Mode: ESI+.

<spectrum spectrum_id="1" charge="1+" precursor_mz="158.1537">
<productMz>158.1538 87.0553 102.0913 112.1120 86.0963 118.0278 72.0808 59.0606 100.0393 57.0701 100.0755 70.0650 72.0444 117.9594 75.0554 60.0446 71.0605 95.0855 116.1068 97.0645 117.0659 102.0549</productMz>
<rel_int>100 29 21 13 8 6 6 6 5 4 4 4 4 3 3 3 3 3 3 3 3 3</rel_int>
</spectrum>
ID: Assigned ions: 112.1120 C7H14N+, 102.0913 C5H12NO+. Composition C9H20NO+; not identified further. Possibly formed in the source. Confidence 1.00. It comes off at 9.7 min.

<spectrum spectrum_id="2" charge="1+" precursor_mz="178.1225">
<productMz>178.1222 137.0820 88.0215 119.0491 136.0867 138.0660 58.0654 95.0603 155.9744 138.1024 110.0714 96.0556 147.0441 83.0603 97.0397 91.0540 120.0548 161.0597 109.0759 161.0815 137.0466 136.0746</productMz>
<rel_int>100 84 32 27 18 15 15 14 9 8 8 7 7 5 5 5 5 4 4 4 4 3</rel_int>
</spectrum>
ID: Ion formula probably C11H16NO+. It comes off at 9.6 min.

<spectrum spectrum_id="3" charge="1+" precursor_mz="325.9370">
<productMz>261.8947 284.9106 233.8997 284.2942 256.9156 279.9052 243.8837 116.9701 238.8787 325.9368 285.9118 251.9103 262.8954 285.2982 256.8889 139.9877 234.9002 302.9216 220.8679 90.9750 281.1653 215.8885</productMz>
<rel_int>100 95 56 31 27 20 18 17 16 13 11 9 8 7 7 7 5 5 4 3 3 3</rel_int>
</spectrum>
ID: Likely inorganic or metal-containing ion. Confidence 0.80. It comes off at 9.7 min.

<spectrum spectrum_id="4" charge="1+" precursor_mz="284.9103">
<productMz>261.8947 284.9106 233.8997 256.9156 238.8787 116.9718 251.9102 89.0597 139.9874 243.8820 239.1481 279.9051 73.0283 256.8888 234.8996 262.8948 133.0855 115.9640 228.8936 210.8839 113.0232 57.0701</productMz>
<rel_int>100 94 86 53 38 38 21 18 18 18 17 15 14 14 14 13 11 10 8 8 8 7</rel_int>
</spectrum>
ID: Likely inorganic or metal-containing ion. Confidence 0.80. It comes off at 9.7 min.

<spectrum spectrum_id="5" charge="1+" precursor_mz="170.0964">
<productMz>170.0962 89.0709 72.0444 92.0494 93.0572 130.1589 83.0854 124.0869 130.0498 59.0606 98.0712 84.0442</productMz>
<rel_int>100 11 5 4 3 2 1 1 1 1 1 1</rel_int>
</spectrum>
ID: Composition C12H12N+; not identified further. Possibly formed in the source. It comes off at 9.7 min.

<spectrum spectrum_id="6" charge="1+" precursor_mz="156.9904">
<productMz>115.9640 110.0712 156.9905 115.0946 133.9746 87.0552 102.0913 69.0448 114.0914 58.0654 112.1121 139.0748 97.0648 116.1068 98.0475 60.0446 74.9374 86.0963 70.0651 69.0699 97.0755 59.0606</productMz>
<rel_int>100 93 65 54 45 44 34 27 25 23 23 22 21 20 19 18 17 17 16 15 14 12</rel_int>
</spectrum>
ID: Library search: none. Formula: undetermined. It comes off at 9.6 min.

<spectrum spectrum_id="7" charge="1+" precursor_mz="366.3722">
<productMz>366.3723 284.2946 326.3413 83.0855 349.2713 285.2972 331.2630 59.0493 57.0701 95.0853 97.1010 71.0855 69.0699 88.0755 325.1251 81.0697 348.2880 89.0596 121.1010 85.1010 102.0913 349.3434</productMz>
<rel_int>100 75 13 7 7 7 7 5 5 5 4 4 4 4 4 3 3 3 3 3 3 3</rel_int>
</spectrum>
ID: Likely formula C24H47NO ([M+H]+, ion C24H48NO+). A better scan would help confirm this. Confidence 0.71. It comes off at 9.6 min.

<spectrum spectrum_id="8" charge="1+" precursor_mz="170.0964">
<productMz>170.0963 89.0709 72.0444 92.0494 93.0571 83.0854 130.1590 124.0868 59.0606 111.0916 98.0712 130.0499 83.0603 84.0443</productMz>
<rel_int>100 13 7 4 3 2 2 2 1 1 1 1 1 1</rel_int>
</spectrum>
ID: Ion formula probably C12H12N+. Possibly formed in the source. It comes off at 9.9 min.

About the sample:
Source given for the study: built environment
Mass spectrometer: Q Exactive
Preparation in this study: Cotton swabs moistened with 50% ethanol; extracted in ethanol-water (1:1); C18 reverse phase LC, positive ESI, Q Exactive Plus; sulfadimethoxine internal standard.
Surface location: floor_lab
Extract: 50% ethanol
Method: C18 positive ESI Q Exactive Plus
Setting: research building
Material: cloth surface swab
Project: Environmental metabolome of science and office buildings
Keywords: built environment
MassIVE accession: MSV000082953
